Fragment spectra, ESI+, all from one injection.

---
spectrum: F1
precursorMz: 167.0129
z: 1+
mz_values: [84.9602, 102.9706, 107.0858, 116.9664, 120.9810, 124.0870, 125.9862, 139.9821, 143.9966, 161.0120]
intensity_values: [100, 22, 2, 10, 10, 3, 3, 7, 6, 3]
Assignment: Likely inorganic or metal-containing ion. RT = 140 s

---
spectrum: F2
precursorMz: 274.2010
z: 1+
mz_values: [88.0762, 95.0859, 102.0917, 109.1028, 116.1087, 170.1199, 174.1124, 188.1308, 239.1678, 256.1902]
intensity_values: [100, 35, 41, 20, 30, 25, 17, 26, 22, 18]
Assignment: Composition C14H28NO4+; not identified further. A better scan would help confirm this. RT = 141 s.
Peak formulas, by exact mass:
  m/z 95.0859 C7H11+
  m/z 174.1124 C8H16NO3+
  m/z 256.1902 C14H26NO3+ (H2O lost)

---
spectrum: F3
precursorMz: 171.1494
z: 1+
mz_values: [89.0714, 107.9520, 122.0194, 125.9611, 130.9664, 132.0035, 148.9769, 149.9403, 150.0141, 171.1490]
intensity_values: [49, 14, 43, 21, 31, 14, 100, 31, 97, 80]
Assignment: Ion formula probably C9H19N2O+. This spectrum alone may not be enough to confirm it. Much of the strong signal is not assigned to this ion. RT = 141 s

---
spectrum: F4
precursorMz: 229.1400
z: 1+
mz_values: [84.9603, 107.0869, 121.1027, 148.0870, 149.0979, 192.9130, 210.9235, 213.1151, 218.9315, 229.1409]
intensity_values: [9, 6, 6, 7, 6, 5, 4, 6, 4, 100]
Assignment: Formula: undetermined. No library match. RT = 142 s

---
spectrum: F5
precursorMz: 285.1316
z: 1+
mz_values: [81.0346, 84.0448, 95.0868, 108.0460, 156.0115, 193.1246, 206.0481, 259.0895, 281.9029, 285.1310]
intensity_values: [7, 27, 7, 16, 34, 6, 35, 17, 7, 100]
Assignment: Small ions: 95.0868 C7H11+, 84.0448 C4H6NO+, 81.0346 C5H5O+. Possible markers: 84.0448 (glutamate or glutamine fragment). Formula: undetermined. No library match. RT = 142 s

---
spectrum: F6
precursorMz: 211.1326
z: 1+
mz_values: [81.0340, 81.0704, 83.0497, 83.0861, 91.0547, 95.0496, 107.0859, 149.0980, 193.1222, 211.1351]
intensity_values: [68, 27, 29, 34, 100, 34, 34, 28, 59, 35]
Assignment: C12H19O3+; most likely C12H18O3 as [M+H]+. No structure assigned. RT = 143 s.
Candidates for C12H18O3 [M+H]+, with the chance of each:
  2-furan-octanoic acid, O=C(O)CCCCCCCc1ccco1 (30%)
  Jasmonic acid, CCC=CCC1C(=O)CCC1CC(=O)O (3%)
  other (67%)
Peak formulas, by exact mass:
  m/z 81.0340 C5H5O+
  m/z 81.0704 C6H9+
  m/z 83.0497 C5H7O+
  m/z 83.0861 C6H11+
  m/z 91.0547 C7H7+
  m/z 95.0496 C6H7O+
  m/z 107.0859 C8H11+
  m/z 193.1222 C12H17O2+ (H2O lost)
  m/z 211.1351 C12H19O3+ (precursor)

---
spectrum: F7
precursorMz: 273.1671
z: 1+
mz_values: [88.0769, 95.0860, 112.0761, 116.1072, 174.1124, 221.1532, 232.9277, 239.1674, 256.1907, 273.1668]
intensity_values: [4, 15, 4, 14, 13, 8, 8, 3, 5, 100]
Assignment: Likely inorganic or metal-containing ion. A better scan would help confirm this. RT = 143 s

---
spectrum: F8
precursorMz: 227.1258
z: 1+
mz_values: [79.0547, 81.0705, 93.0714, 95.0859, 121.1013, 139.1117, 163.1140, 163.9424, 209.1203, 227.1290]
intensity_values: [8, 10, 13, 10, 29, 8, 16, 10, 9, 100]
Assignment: Formula: undetermined. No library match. RT = 144 s

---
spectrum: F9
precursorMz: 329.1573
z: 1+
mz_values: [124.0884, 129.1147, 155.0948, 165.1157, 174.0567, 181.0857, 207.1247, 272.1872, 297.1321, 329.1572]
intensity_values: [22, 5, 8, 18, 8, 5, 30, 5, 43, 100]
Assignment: Losses from the precursor: CH4O to 297.1321. Formula: undetermined. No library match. RT = 146 s

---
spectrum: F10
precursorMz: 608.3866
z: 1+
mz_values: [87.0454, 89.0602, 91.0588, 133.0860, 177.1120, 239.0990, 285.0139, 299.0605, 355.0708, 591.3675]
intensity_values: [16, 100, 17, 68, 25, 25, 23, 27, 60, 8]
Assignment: Ion formula probably C26H58NO14+. RT = 148 s.
Peak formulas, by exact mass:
  m/z 89.0602 C4H9O2+
  m/z 177.1120 C8H17O4+
  m/z 299.0605 C9H15O11+

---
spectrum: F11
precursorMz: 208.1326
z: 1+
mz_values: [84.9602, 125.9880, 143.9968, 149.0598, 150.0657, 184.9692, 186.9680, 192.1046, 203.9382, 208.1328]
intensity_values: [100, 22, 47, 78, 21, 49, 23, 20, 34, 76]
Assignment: Ion formula probably C12H18NO2+. A better scan would help confirm this. Much of the strong signal is not assigned to this ion. RT = 148 s

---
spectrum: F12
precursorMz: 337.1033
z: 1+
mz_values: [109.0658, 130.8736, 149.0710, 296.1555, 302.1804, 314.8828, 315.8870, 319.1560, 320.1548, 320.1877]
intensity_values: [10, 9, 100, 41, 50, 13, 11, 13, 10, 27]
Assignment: Small ions: 109.0658 C7H9O+. Formula: undetermined. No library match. RT = 148 s

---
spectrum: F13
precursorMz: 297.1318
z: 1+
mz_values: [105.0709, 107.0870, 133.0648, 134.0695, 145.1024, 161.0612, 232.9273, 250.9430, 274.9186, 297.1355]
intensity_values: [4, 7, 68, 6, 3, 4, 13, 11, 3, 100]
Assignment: C15H21O6+; most likely C15H20O6 as [M+H]+. No structure assigned. RT = 148 s.
Peak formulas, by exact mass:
  m/z 105.0709 C8H9+
  m/z 133.0648 C9H9O+
  m/z 145.1024 C11H13+
  m/z 297.1355 C15H21O6+ (precursor)

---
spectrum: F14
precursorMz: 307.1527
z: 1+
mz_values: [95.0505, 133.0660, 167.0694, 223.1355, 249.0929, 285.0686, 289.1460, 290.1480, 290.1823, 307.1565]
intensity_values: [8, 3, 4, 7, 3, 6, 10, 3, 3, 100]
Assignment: Formula: undetermined. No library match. RT = 150 s

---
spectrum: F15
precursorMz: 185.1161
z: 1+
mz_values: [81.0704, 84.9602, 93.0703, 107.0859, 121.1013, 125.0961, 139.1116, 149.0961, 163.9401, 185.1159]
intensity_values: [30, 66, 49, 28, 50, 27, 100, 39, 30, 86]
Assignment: Losses from the precursor: 2 H2O to 149.0961, CH2O2 to 139.1116, C2H4O2 to 125.0961. Small ions: 107.0859 C8H11+, 93.0703 C7H9+, 81.0704 C6H9+. Formula: undetermined. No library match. RT = 151 s

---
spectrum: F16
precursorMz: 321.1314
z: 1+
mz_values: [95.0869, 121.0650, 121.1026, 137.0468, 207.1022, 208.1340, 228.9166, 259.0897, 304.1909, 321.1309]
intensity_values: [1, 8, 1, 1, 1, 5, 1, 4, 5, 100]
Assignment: Formula: undetermined. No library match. RT = 151 s

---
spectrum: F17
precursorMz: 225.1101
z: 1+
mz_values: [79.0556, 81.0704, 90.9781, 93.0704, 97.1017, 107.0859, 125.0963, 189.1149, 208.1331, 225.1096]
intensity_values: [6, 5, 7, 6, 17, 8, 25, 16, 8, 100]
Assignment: Ion formula probably C10H18NaO4+. This spectrum alone may not be enough to confirm it. RT = 152 s

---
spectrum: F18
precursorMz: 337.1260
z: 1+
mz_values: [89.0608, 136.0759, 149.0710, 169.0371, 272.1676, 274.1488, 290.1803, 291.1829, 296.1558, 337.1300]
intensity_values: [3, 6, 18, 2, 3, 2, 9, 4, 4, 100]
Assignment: Small ions: 89.0608 C4H9O2+. Possible markers: 89.0608 (polyethylene glycol unit). Formula: undetermined. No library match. RT = 152 s

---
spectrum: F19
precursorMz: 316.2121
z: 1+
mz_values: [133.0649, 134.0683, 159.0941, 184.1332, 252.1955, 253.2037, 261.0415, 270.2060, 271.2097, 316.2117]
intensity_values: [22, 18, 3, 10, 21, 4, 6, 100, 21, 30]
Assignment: C16H30NO5+; most likely C16H29NO5 as [M+H]+. No structure assigned. RT = 152 s.
Peak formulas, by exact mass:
  m/z 133.0649 C9H9O+
  m/z 184.1332 C10H18NO2+
  m/z 252.1955 C15H26NO2+ (CH2O2 + H2O lost)
  m/z 270.2060 C15H28NO3+ (CH2O2 lost)
  m/z 316.2117 C16H30NO5+ (precursor)

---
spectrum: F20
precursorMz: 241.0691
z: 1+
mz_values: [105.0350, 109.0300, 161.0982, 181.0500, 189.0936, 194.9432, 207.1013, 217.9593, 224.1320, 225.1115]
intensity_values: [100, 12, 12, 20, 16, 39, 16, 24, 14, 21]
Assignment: Ion formula probably C9H14NaO6+. This spectrum alone may not be enough to confirm it. Much of the strong signal is not assigned to this ion. RT = 153 s

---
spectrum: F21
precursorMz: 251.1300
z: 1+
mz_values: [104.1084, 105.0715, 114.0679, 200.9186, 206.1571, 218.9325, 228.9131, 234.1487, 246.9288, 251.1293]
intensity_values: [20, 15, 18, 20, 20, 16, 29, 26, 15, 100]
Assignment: Losses from the precursor: C6H10O4 to 105.0715. Formula: undetermined. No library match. RT = 153 s

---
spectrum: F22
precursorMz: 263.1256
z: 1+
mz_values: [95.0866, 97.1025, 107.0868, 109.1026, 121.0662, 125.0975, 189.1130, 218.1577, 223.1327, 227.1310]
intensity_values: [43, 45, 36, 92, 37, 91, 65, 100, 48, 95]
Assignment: Small ions: 107.0868 C8H11+, 95.0866 C7H11+. Formula: undetermined. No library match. RT = 154 s

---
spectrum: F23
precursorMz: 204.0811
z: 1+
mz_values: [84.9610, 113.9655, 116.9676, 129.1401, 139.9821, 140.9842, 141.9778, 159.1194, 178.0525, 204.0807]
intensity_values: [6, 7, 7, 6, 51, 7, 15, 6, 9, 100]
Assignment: Formula: undetermined. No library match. RT = 154 s

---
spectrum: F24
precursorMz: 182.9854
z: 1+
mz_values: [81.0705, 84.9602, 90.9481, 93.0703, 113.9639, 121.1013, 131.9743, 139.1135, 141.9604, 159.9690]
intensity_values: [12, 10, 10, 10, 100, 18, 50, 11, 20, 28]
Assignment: Likely inorganic or metal-containing ion. A better scan would help confirm this. RT = 155 s

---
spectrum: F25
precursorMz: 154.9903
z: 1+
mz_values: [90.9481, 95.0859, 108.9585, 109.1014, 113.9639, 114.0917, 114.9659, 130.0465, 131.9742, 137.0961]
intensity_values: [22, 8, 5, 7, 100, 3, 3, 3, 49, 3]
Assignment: Reads as iron adduct ion (FeC4H7N2O+). RT = 155 s

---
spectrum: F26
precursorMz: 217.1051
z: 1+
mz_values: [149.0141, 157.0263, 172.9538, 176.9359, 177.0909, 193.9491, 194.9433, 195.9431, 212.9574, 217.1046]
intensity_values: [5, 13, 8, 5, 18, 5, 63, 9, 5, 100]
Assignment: Likely inorganic or metal-containing ion. A better scan would help confirm this. RT = 156 s

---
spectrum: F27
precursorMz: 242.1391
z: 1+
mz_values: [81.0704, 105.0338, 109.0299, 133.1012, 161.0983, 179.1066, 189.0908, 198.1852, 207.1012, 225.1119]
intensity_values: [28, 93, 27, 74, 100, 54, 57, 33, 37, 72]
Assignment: Composition C12H20NO4+; not identified further. RT = 156 s.
Peak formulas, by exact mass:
  m/z 81.0704 C6H9+
  m/z 105.0338 C7H5O+
  m/z 179.1066 C11H15O2+ (CH5NO2 lost)
  m/z 189.0908 C12H13O2+ (2 H2O + NH3 lost)
  m/z 207.1012 C12H15O3+ (H2O + NH3 lost)
  m/z 225.1119 C12H17O4+ (NH3 lost)

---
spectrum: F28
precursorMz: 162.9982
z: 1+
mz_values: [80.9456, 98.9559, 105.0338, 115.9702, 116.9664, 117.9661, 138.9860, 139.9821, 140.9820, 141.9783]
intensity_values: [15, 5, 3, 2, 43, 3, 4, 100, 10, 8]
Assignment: Likely inorganic or metal-containing ion. RT = 157 s

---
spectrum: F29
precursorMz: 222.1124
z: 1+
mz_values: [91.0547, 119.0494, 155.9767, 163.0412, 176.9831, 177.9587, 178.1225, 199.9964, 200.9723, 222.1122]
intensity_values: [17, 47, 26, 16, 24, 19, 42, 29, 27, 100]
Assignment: Composition C12H16NO3+; not identified further. RT = 157 s

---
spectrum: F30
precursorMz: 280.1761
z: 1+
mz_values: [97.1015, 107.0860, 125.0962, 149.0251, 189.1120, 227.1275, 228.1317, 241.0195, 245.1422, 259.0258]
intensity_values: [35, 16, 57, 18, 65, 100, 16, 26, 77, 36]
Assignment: Losses from the precursor: C3H9NO2 to 189.1120. Small ions: 97.1015 C7H13+. Formula: undetermined. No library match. RT = 158 s

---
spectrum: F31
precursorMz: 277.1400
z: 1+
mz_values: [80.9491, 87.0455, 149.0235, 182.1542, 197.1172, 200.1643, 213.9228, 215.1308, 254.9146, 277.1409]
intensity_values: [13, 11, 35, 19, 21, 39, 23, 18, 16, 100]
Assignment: Formula: undetermined. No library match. RT = 158 s

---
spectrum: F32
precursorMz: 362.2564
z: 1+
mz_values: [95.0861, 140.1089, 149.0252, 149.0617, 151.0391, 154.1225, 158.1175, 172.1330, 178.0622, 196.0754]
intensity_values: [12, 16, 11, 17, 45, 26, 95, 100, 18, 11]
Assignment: Ion formula probably C18H36NO6+. This spectrum alone may not be enough to confirm it. RT = 159 s.
Peak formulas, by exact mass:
  m/z 95.0861 C7H11+
  m/z 151.0391 C8H7O3+
  m/z 154.1225 C9H16NO+
  m/z 158.1175 C8H16NO2+
  m/z 172.1330 C9H18NO2+
  m/z 178.0622 C10H10O3+•

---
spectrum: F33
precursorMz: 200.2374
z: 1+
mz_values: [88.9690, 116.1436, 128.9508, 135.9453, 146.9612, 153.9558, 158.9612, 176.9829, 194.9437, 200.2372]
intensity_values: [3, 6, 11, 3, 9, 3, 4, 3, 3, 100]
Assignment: Likely inorganic or metal-containing ion. RT = 159 s

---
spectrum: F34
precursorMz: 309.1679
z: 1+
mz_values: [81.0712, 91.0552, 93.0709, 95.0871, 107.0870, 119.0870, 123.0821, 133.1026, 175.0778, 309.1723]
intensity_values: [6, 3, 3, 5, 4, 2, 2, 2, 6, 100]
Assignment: Ion formula probably C17H25O5+. This ion alone may not settle the call. RT = 160 s

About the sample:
Study organism: Homo sapiens
Instrument: Q Exactive
Preparation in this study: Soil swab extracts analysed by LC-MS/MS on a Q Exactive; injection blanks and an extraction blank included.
Treatment: corpse decomposition
Material: soil beneath corpse left hip
Setting: pine forest
Health: post rupture
Time: 14 days since placement
Study: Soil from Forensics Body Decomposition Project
Tags: Corpse, Swab, Decomposition
